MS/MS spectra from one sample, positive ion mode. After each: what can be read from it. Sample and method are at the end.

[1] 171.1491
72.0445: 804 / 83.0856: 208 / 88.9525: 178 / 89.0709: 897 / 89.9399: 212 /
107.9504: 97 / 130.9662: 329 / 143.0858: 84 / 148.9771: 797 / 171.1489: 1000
Tentatively 3-Cyclohexyl-1,1-dimethylurea, CN(C)C(=O)NC1CCCCC1 (C9H18N2O, [M+H]+). Elutes at 263 s.
Peaks:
- 72.0445 = C3H6NO+ (loss of C6H13N)
- 83.0856 = C6H11+ (loss of C3H8N2O)
- 89.0709 = C3H9N2O+ (loss of C6H10)
- 171.1489 = C9H19N2O+ (precursor)
Candidates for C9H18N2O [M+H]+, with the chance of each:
- 3-Cyclohexyl-1,1-dimethylurea, CN(C)C(=O)NC1CCCCC1 59%
- not listed 41%

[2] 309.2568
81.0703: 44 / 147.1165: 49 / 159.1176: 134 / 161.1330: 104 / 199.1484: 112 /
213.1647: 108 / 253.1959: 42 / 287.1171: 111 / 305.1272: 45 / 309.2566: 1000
Tentative composition C23H33+. Possibly formed in the source. Elutes at 271 s.
Peaks:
- 81.0703 = C6H9+
- 147.1165 = C11H15+
- 159.1176 = C12H15+
- 161.1330 = C12H17+
- 199.1484 = C15H19+
- 253.1959 = C19H25+ (loss of C4H8)
- 309.2566 = C23H33+ (precursor)

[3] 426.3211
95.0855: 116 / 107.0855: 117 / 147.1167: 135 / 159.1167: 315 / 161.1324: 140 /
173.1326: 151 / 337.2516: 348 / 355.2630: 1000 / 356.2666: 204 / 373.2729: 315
Likely Muricholic acid, CC(CCC(=O)O)C1CCC2C3C(O)C(O)C4CC(O)CCC4(C)C3CCC12C (C24H40O5, [M+NH4]+). Class: Steroids and steroid derivatives. Elutes at 272 s.
Peaks:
- 95.0855 = C7H11+
- 107.0855 = C8H11+
- 147.1167 = C11H15+
- 159.1167 = C12H15+
- 161.1324 = C12H17+
- 173.1326 = C13H17+
- 337.2516 = C24H33O+ (loss of H11NO4)
- 355.2630 = C24H35O2+ (loss of H9NO3)
- 373.2729 = C24H37O3+ (loss of 2 H2O + NH3)
Candidates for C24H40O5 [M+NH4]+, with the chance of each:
- Muricholic acid, CC(CCC(=O)O)C1CCC2C3C(O)C(O)C4CC(O)CCC4(C)C3CCC12C 73%
- CC(CCC(=O)O)C1CCC2C3C(O)CC4CC(O)CCC4(C)C3C(O)CC12C 5%
- not listed 22%

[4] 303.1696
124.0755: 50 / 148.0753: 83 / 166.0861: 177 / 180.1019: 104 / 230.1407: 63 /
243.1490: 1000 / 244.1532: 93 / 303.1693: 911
Tentatively CCC1=C(C)C(=O)NC1=Cc1[nH]c(C)c(CCC(=O)O)c1C or a related isomer (C17H22N2O3, [M+H]+). Class: Tetrapyrroles and derivatives. Elutes at 272 s.
Peaks:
- 124.0755 = C7H10NO+
- 148.0753 = C9H10NO+
- 166.0861 = C9H12NO2+
- 180.1019 = C10H14NO2+
- 243.1490 = C15H19N2O+ (loss of C2H4O2)
- 303.1693 = C17H23N2O3+ (precursor)
Candidates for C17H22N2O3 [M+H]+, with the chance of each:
- CCC1=C(C)C(=O)NC1=Cc1[nH]c(C)c(CCC(=O)O)c1C 29%
- CCC1=C(CC)C(=Cc2[nH]cc(CCC(=O)O)c2C)NC1=O 5%
- CCC1=C(C)C(=O)NC1=Cc1cc(C)c(CCCC(=O)O)[nH]1 4%
- not listed 62%

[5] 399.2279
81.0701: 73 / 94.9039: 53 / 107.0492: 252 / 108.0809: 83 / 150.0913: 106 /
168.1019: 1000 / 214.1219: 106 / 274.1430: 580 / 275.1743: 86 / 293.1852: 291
C23H31N2O4+; most likely C23H30N2O4 as [M+H]+. No structure assigned. Elutes at 274 s.
Peaks:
- 81.0701 = C6H9+
- 107.0492 = C7H7O+
- 108.0809 = C7H10N+
- 150.0913 = C9H12NO+
- 168.1019 = C9H14NO2+
- 214.1219 = C14H16NO+
- 274.1430 = C16H20NO3+
- 275.1743 = C16H23N2O2+
- 293.1852 = C16H25N2O3+

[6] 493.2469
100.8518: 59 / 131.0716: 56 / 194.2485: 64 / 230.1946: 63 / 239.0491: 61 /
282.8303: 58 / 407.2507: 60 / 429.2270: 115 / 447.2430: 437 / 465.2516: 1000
Mass differences fit CO to 465.2516, CH2O2 to 447.2430. Candidate ion formulas, none certain: C24H37N4O5S+ 0.16. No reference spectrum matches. Elutes at 283 s.

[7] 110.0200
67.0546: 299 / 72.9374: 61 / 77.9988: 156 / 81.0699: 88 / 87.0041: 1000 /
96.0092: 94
No confident formula. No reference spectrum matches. Elutes at 284 s.

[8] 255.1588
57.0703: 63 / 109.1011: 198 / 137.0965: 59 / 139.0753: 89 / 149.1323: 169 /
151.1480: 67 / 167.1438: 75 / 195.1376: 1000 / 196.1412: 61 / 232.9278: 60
C14H23O4+; most likely C14H22O4 as [M+H]+. No structure assigned. Elutes at 286 s.
Peaks:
- 57.0703 = C4H9+
- 109.1011 = C8H13+
- 137.0965 = C9H13O+
- 139.0753 = C8H11O2+
- 149.1323 = C11H17+
- 151.1480 = C11H19+
- 167.1438 = C11H19O+ (loss of C3H4O3)
- 195.1376 = C12H19O2+ (loss of C2H4O2)

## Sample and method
Organism or sample type: Rattus norvegicus
Acquired on: Q Exactive
Sample: setting: site NY; material: cecum; method: C18 reverse phase, positive mode, Q Exactive; extract: 50% MeOH
Title: CMI - SEED - Cecum Metabolomics
